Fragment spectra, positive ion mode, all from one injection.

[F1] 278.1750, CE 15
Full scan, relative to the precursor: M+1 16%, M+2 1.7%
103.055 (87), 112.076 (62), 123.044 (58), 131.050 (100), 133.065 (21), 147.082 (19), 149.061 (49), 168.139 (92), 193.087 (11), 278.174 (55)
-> C16H24NO3+; most likely C16H23NO3 as [M+H]+. No structure assigned. It comes off at 342 s.
Candidates for C16H23NO3 [M+H]+, with the chance of each: O=C(CCCCc1ccc(O)c(O)c1)N1CCCCC1: 0.36 | other: 0.64
Assigned peaks: 103.055 C8H7+ | 112.076 C6H10NO+ | 123.044 C7H7O2+ | 131.050 C9H7O+ | 133.065 C9H9O+ | 149.061 C9H9O2+ | 168.139 C10H18NO+ | 193.087 C11H13O3+ loss of C5H11N | 278.174 precursor

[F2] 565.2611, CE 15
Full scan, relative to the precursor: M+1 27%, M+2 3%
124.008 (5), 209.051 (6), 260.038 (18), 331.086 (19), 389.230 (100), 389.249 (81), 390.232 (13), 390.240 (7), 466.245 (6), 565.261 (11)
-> C27H42NaO11+; most likely C27H42O11 as [M+Na]+. No structure assigned. This scan alone may not settle the call. It comes off at 344 s.
Candidates for C27H42O11 [M+Na]+, with the chance of each: Cortolone-3-glucuronide, CC12CC(OC3OC(C(=O)O)C(O)C(O)C3O)CCC1CCC1C2C(=O)CC2(C)C1CCC2(O)C(O)CO: 0.19 | CC12CCC(O)CC1CCC1C2C(O)CC2(C)C1CCC2(O)C(=O)COC1OC(C(=O)O)C(O)C(O)C1O: 0.10 | CC12CCC(OC3OC(C(=O)O)C(O)C(O)C3O)CC1CCC1C2C(O)CC2(C)C1CCC2(O)C(=O)CO: 0.07 | CC12CC(=O)C(OC3OC(C(=O)O)C(O)C(O)C3O)CC1CCC1C2C(O)CC2(C)C1CCC2(O)CCO: 0.05 | other: 0.59
Assigned peaks: 389.230 C21H34NaO5+ | 565.261 precursor

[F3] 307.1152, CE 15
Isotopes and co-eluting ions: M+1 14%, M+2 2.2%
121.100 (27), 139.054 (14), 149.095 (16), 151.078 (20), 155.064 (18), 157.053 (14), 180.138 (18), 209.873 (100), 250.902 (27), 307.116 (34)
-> No annotation. It comes off at 347 s.

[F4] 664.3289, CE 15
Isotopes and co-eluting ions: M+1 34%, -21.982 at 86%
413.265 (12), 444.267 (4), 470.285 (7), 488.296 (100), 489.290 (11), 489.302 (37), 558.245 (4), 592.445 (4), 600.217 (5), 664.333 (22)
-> [M+Na]+ of C32H51NO12; a weak lead is CC(CCC(=O)NCC(=O)O)C1CCC2C3C(O)CC4CC(OC5OC(C(=O)O)C(O)C(O)C5O)CCC4(C)C3CC(O)C12C or something close to it. Class: Steroids and steroid derivatives. It comes off at 349 s.
Candidates for C32H51NO12 [M+Na]+, with the chance of each: CC(CCC(=O)NCC(=O)O)C1CCC2C3C(O)CC4CC(OC5OC(C(=O)O)C(O)C(O)C5O)CCC4(C)C3CC(O)C12C: 0.12 | other: 0.88
Assigned peaks: 413.265 C24H38NaO4+ | 489.290 C21H45O12+ | 664.333 precursor

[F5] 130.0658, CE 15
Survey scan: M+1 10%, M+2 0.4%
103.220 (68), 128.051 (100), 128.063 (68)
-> Composition C9H8N+; not identified further. This scan alone may not settle the call. Much of the strong signal is not assigned to this ion. It comes off at 349 s.

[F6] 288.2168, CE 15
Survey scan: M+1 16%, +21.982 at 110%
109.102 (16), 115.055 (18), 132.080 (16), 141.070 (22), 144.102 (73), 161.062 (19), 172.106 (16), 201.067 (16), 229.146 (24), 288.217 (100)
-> Ion formula probably C15H30NO4+. It comes off at 351 s.

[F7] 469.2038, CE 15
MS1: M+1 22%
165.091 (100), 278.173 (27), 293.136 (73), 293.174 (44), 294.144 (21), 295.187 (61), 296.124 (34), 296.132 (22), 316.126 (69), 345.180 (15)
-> Neutral losses: C6H8O6 to 293.174. It comes off at 357 s.

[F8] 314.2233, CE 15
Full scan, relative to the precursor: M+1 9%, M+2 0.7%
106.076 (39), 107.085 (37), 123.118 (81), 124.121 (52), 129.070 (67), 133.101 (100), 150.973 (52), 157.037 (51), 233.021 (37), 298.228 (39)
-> Ion formula probably C17H30NO4+. The selected precursor is its M+2 isotope peak. It comes off at 361 s.

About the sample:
Instrument: Waters SYNAPT G2-S
